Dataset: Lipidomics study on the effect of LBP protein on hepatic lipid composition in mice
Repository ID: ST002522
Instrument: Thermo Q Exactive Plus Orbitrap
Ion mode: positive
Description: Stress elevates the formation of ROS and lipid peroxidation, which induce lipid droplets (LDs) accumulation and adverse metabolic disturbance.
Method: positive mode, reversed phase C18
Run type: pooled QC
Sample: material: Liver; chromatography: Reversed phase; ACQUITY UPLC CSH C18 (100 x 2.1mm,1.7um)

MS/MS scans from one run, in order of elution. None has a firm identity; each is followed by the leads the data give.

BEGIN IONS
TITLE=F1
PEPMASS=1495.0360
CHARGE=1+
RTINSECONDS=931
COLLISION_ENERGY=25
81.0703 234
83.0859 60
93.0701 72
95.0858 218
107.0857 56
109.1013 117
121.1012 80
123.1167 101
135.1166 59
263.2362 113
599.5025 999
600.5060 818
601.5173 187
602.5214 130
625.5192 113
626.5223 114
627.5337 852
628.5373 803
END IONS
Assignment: Best ion formula, uncertain: C83H150NO17P2+. Some main peaks are unassigned, so the spectrum may be mixed.

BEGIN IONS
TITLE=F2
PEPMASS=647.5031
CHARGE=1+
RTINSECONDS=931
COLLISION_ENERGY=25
79.0547 184 C6H7+
81.0703 359 C6H9+
91.0545 221 C7H7+
93.0702 214 C7H9+
95.0858 304 C7H11+
105.0700 143 C8H9+
107.0857 129 C8H11+
109.1013 150 C8H13+
117.0699 107 C9H9+
119.0855 157 C9H11+
121.1012 126 C9H13+
123.1168 98 C9H15+
131.0854 147 C10H11+
133.1010 130 C10H13+
145.1009 94 C11H13+
147.1165 78 C11H15+
337.2727 105
647.5021 999 C43H67O4+ (precursor)
END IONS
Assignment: Likely formula C43H68O5 ([M+H-H2O]+, ion C43H67O4+). Estimated probability 0.86.

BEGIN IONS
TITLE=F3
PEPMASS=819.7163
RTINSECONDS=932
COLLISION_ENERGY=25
81.0703 467 C6H9+
83.0860 198 C6H11+
95.0857 425 C7H11+
109.1012 274 C8H13+
121.1011 174 C9H13+
123.1166 252 C9H15+
314.2765 226
520.4414 281
521.4488 391
522.4523 399 C32H60NO4+
544.4439 266
545.4468 495 C34H59NO4+•
546.4495 467
574.4858 205 C36H64NO4+
575.4946 234
576.5033 649
577.5096 999 C36H67NO4+•
578.5123 970
END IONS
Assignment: Best ion formula, uncertain: C50H95N2O6+. This ion alone may not settle the call. Estimated probability 0.86.

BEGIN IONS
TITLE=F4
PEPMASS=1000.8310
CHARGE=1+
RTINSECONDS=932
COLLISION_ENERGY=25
79.0547 175 C6H7+
81.0702 315 C6H9+
88.1124 326
91.0546 142 C7H7+
93.0709 125 C7H9+
95.0858 246 C7H11+
102.1279 999
109.1014 348 C8H13+
125.0961 135 C8H13O+
173.1174 122 C9H17O3+
301.2444 338
383.3169 133 C23H43O4+
495.4058 306 C30H55O5+
669.4866 130
670.4869 276
671.5037 153 C45H67O4+
672.5047 303
719.4947 123
END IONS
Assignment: Best ion formula, uncertain: C65H110NO6+. Estimated probability 0.60.

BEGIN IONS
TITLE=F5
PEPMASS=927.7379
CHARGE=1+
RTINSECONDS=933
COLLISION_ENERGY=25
81.0704 236 C6H9+
93.0702 104 C7H9+
95.0859 230 C7H11+
102.1280 195
109.1014 146 C8H13+
121.1012 126 C9H13+
123.1169 100 C9H15+
133.1010 99 C10H13+
175.1479 98 C13H19+
227.1791 98 C17H23+
269.2255 108
293.2256 245
311.2362 505
337.2730 296
573.4656 101
599.5027 540
647.5030 250
927.7419 999 C59H100NaO6+ (precursor)
END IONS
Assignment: Best ion formula, uncertain: C59H100NaO6+.

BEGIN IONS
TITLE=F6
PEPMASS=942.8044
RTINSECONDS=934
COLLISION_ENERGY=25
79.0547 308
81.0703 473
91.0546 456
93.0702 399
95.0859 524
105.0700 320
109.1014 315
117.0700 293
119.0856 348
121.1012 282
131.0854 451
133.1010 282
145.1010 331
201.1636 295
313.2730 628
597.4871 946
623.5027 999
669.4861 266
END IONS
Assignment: Low-mass fragments fit 145.1010 C11H13+, 133.1010 C10H13+, 131.0854 C10H11+, 121.1012 C9H13+, 119.0856 C9H11+, 117.0700 C9H9+, 109.1014 C8H13+, 105.0700 C8H9+, 95.0859 C7H11+, 93.0702 C7H9+, 91.0546 C7H7+, 81.0703 C6H9+, 79.0547 C6H7+. Commonly read as 91.0546 (benzyl or tropylium), though other structures fit. The spectrum may be mixed.

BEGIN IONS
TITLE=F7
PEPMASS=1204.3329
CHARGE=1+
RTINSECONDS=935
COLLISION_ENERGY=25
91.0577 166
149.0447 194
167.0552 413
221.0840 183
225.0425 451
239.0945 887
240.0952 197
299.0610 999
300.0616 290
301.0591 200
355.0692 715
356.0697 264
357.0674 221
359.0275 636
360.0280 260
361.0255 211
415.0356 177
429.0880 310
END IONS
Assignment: Likely siloxane background ion. Estimated probability 0.95.

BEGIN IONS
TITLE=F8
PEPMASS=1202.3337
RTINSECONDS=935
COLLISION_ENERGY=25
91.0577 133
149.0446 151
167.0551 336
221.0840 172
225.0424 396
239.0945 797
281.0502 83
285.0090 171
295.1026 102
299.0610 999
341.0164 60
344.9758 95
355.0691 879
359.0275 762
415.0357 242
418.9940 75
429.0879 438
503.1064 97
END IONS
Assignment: Likely siloxane background ion. Estimated probability 0.95.
